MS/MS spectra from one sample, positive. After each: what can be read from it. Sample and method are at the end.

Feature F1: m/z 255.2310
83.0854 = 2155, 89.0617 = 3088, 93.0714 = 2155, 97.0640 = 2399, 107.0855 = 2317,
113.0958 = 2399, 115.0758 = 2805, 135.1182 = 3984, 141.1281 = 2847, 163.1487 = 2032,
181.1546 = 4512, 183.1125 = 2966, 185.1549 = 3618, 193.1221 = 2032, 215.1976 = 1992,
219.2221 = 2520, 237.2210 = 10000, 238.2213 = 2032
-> Losses from the precursor: H2O to 237.2210. Small ions: 141.1281 C9H17O+, 83.0854 C6H11+. No formula scored well. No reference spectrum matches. Eluted at 2.5 min.

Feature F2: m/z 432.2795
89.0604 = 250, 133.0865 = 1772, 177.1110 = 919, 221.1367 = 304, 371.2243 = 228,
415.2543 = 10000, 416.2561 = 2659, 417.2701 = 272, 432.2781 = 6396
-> [M+NH4]+ of C18H38O10, probably Nonaethylene glycol, OCCOCCOCCOCCOCCOCCOCCOCCOCCO. Likely class: Organooxygen compounds. (p = 0.85). Eluted at 2.6 min.
Assigned peaks: m/z 432.2781 precursor; m/z 415.2543 C18H39O10+; m/z 177.1110 C8H17O4+; m/z 133.0865 C6H13O3+
Structure candidates for C18H38O10 [M+NH4]+, most likely first: Nonaethylene glycol, OCCOCCOCCOCCOCCOCCOCCOCCOCCO: 0.85; other: 0.15

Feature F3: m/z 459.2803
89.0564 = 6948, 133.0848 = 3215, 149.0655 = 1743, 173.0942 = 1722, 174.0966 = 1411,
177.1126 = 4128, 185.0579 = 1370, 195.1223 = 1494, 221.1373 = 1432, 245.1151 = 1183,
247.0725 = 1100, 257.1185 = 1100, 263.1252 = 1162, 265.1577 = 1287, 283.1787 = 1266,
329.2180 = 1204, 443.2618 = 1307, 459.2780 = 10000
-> Ion formula C20H43O11+; adduct and structure open. This scan alone may not settle the call. Eluted at 2.6 min.

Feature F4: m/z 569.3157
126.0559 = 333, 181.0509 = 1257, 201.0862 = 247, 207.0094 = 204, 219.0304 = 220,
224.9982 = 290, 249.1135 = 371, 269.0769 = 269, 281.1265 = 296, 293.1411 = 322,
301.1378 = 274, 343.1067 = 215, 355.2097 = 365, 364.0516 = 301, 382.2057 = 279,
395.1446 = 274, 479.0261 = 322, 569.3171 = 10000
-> Best ion formula, uncertain: C24H50NaO13+. This ion alone may not settle the call. Eluted at 2.7 min.

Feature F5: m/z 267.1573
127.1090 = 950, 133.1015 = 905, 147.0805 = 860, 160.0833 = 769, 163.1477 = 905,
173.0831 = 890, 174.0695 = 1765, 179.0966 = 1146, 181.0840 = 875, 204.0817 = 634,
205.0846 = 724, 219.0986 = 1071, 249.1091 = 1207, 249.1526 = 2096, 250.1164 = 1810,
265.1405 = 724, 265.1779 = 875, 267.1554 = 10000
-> Small ions: 163.1477 C12H19+, 133.1015 C10H13+. No formula scored well. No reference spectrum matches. Eluted at 2.7 min.

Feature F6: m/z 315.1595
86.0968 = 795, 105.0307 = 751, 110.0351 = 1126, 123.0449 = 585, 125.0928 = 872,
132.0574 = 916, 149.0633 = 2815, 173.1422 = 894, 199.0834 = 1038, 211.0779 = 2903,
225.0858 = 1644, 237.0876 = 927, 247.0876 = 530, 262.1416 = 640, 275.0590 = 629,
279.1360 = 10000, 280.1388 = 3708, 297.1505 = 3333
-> Ion C19H23O4+, likely [M+H]+ of C19H22O4; structure open. (p = 0.80). Eluted at 2.7 min.
Assigned peaks: m/z 297.1505 C19H21O3+; m/z 279.1360 C19H19O2+; m/z 123.0449 C7H7O2+

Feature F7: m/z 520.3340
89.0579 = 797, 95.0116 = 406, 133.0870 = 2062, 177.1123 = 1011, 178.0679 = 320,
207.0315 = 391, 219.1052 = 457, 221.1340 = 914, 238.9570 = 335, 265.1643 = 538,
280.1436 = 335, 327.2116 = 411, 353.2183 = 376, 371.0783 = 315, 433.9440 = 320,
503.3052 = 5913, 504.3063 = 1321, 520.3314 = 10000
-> [M+NH4]+ of C22H46O12, probably undecaethylene glycol, OCCOCCOCCOCCOCCOCCOCCOCCOCCOCCOCCO. Likely class: Organooxygen compounds. (p = 0.81). Eluted at 2.7 min.
Assigned peaks: m/z 520.3314 precursor; m/z 503.3052 C22H47O12+; m/z 265.1643 C12H25O6+; m/z 177.1123 C8H17O4+; m/z 133.0870 C6H13O3+; m/z 95.0116 C5H3O2+
Structure candidates for C22H46O12 [M+NH4]+, most likely first: undecaethylene glycol, OCCOCCOCCOCCOCCOCCOCCOCCOCCOCCOCCO: 0.81; other: 0.19

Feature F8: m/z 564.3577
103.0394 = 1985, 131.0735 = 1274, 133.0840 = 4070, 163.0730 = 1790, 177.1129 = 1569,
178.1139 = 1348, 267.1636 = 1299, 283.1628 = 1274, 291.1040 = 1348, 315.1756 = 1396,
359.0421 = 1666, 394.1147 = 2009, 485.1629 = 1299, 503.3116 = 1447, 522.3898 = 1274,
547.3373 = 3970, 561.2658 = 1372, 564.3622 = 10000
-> Best ion formula, uncertain: C24H54NO13+. Eluted at 2.7 min.

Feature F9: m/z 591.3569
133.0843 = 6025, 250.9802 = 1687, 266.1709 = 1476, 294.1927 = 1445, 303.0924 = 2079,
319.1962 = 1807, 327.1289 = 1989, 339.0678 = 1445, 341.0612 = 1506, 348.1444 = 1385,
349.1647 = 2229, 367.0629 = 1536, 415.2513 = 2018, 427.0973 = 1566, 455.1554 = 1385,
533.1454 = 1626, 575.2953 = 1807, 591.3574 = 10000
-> Best ion formula, uncertain: C26H55O14+. Some main peaks are unassigned, so the spectrum may be mixed. Eluted at 2.8 min.

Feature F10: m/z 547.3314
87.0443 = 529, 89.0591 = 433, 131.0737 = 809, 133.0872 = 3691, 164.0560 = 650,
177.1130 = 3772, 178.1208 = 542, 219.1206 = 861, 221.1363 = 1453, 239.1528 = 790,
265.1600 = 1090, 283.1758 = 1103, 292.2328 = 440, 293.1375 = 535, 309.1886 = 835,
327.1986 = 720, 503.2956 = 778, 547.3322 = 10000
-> [M+H]+ of C24H50O13, probably dodecaethylene glycol, OCCOCCOCCOCCOCCOCCOCCOCCOCCOCCOCCOCCO. Likely class: Organooxygen compounds. (p = 0.75). Eluted at 2.8 min.
Assigned peaks: m/z 547.3322 precursor; m/z 327.1986 C14H31O8+; m/z 309.1886 C14H29O7+; m/z 293.1375 C16H21O5+; m/z 283.1758 C12H27O7+; m/z 265.1600 C19H21O+; m/z 221.1363 C10H21O5+; m/z 219.1206 C10H19O5+; m/z 177.1130 C8H17O4+; m/z 89.0591 C4H9O2+; m/z 87.0443 C4H7O2+
Structure candidates for C24H50O13 [M+H]+, most likely first: dodecaethylene glycol, OCCOCCOCCOCCOCCOCCOCCOCCOCCOCCOCCOCCO: 0.75; other: 0.25

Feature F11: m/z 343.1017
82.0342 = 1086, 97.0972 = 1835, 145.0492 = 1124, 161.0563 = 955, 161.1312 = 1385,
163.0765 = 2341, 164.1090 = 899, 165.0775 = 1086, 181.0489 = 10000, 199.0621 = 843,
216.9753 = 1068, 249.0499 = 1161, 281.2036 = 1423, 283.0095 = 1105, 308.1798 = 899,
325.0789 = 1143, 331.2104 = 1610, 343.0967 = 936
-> Best ion formula, uncertain: C15H19O9+. This scan alone may not settle the call. Eluted at 2.9 min.

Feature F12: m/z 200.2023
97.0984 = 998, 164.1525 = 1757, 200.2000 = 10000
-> Ion formula C12H26NO+; adduct and structure open. This scan alone may not settle the call. Eluted at 2.9 min.

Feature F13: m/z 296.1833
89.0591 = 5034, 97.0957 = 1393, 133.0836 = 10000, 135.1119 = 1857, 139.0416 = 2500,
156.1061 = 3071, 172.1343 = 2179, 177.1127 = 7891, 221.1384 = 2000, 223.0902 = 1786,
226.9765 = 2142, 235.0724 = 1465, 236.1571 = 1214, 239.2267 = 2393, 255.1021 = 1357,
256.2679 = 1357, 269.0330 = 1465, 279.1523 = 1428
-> Best ion formula, uncertain: C16H26NO4+. This scan alone may not settle the call. Some main peaks are unassigned, so the spectrum may be mixed. Eluted at 2.9 min.

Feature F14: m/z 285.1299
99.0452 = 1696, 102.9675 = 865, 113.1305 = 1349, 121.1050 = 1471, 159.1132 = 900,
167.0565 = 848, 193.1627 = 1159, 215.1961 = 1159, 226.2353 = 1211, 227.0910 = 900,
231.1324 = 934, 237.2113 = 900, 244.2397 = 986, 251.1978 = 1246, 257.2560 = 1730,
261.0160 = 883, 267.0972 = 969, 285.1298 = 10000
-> Best ion formula, uncertain: C12H22NaO6+. This ion alone may not settle the call. Eluted at 3.0 min.

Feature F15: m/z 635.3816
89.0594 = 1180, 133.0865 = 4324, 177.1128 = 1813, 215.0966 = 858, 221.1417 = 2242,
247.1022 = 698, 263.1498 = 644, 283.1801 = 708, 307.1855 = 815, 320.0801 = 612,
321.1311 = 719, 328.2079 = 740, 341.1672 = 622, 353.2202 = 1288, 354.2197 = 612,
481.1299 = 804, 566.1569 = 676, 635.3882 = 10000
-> Best ion formula, uncertain: C28H59O15+. This scan alone may not settle the call. Eluted at 3.0 min.

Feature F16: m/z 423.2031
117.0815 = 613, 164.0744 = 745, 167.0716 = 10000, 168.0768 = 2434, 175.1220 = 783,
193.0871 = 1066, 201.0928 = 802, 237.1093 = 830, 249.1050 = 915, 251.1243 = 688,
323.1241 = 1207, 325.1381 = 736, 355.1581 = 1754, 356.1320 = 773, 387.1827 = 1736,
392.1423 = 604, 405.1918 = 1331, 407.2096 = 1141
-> Ion formula C22H31O8+; adduct and structure open. This scan alone may not settle the call. Eluted at 3.0 min.

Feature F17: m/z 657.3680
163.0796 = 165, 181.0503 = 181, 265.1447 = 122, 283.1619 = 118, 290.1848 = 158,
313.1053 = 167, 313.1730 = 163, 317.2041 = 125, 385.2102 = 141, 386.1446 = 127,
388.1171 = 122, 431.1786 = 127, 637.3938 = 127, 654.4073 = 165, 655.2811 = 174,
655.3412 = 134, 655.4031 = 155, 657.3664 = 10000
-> Best ion formula, uncertain: C28H58NaO15+. This ion alone may not settle the call. Eluted at 3.0 min.

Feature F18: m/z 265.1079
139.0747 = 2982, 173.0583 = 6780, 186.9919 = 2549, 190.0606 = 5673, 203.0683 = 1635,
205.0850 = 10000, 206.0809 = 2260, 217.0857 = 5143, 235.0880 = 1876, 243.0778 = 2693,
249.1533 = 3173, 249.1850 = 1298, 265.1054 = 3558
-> Ion formula C14H17O5+; adduct and structure open. This scan alone may not settle the call. (p = 0.93). Eluted at 3.1 min.
Assigned peaks: m/z 265.1054 precursor; m/z 217.0857 C13H13O3+; m/z 205.0850 C12H13O3+; m/z 203.0683 C12H11O3+; m/z 173.0583 C11H9O2+; m/z 139.0747 C8H11O2+

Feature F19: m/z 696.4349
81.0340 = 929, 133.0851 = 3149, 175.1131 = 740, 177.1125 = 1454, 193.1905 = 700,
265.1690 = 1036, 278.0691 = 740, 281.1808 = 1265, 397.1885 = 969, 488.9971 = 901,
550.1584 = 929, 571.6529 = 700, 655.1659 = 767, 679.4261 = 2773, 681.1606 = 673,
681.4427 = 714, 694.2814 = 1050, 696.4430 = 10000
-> Best ion formula, uncertain: C30H66NO16+. This scan alone may not settle the call. Eluted at 3.1 min.

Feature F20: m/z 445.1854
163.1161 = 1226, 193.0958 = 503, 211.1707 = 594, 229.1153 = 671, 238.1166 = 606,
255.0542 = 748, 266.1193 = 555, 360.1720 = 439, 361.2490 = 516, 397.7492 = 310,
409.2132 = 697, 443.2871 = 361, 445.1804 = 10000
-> Best ion formula, uncertain: C22H30NaO8+. This scan alone may not settle the call. Eluted at 3.1 min.

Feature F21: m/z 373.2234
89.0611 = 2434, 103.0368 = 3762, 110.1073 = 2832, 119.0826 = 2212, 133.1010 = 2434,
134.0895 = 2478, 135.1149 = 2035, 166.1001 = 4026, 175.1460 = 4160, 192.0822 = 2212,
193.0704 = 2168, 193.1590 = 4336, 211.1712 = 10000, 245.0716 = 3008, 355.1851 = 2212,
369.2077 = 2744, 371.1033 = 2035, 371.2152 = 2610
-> Ion formula C19H33O7+; adduct and structure open. This scan alone may not settle the call. Some main peaks are unassigned, so the spectrum may be mixed. Eluted at 3.1 min.

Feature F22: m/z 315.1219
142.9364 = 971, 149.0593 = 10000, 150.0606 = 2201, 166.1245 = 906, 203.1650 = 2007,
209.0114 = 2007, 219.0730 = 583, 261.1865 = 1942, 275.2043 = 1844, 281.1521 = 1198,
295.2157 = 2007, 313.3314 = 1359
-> Best ion formula, uncertain: C18H19O5+. This scan alone may not settle the call. Some main peaks are unassigned, so the spectrum may be mixed. Eluted at 3.1 min.

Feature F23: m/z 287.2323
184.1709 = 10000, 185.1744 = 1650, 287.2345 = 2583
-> Best ion formula, uncertain: C15H31N2O3+. This scan alone may not settle the call. Eluted at 3.2 min.

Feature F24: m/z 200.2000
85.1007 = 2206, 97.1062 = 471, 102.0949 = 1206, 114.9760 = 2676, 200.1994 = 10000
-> Ion formula C12H26NO+; adduct and structure open. Eluted at 3.2 min.

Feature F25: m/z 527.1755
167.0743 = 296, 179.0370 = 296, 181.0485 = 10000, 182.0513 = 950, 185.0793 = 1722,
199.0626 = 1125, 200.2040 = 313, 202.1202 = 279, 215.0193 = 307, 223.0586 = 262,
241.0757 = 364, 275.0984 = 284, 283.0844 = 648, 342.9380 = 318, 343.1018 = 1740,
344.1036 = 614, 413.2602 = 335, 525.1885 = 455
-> [M+H]+ of C24H30O13; a weak lead is COc1cc(C(=O)OCC2OC(Oc3cc(OC)c(OC)c(OC)c3)C(O)C(O)C2O)cc(OC)c1O or something close to it. (p = 0.52). Eluted at 3.2 min.
Assigned peaks: m/z 343.1018 C15H19O9+; m/z 185.0793 C9H13O4+; m/z 181.0485 C9H9O4+
Structure candidates for C24H30O13 [M+H]+, most likely first: COc1cc(C(=O)OCC2OC(Oc3cc(OC)c(OC)c(OC)c3)C(O)C(O)C2O)cc(OC)c1O: 0.12; COc1cc(OC)c(OC2OC(COC(=O)c3cc(OC)c(O)c(OC)c3)C(O)C(O)C2O)c(OC)c1 (in silico): 0.04; other: 0.84

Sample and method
Organism: Homo sapiens
Mass spectrometer: maXis
Preparation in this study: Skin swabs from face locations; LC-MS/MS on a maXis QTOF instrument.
Sample metadata: treatment: Colgate facial cleanser; time: day 14, 24 hours after use; material: facial skin swab
Data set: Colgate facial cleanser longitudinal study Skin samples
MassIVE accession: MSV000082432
